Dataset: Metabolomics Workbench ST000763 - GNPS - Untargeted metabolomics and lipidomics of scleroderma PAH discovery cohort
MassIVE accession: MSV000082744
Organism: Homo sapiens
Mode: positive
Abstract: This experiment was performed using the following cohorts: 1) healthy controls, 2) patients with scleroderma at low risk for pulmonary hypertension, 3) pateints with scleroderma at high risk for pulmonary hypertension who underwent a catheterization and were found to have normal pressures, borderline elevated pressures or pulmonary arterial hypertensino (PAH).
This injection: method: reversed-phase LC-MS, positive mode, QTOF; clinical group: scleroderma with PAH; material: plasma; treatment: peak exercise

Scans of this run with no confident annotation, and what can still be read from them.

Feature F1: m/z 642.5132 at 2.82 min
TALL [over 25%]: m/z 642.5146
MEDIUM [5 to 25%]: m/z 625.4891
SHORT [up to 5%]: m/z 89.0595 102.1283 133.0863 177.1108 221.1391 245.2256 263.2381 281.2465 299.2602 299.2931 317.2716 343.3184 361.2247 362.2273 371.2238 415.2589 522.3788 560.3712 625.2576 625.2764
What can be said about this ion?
Neutral losses: NH3 to 625.4891. Tentatively CCCCCCCCCCCCCCCOCCOCCOCCOCCOCCOCCOCCOCCOCCO or a related isomer (C33H68O10, [M+NH4]+).
Possible structures for C33H68O10 [M+NH4]+ (probability): CCCCCCCCCCCCCCCOCCOCCOCCOCCOCCOCCOCCOCCOCCO (0.58); other (0.42)

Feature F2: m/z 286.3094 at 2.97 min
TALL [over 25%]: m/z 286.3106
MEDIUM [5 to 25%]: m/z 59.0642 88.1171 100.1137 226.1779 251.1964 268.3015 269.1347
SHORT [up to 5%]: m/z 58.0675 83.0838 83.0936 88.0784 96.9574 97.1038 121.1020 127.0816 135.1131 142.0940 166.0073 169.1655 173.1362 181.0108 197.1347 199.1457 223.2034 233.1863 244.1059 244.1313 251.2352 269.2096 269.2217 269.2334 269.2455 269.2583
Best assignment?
Tentative composition C18H40NO+.

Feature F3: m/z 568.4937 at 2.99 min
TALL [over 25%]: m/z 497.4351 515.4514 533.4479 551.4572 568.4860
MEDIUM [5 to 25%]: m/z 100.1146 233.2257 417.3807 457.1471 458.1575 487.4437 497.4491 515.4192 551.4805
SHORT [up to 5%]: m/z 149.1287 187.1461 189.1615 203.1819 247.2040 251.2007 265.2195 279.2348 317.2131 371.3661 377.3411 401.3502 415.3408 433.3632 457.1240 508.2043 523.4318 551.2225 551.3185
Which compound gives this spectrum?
Formula candidates: C34H66NO5+ 0.61. Assuming C34H66NO5+: assigned ions: 497.4351 C34H57O2+, 233.2257 C17H29+.
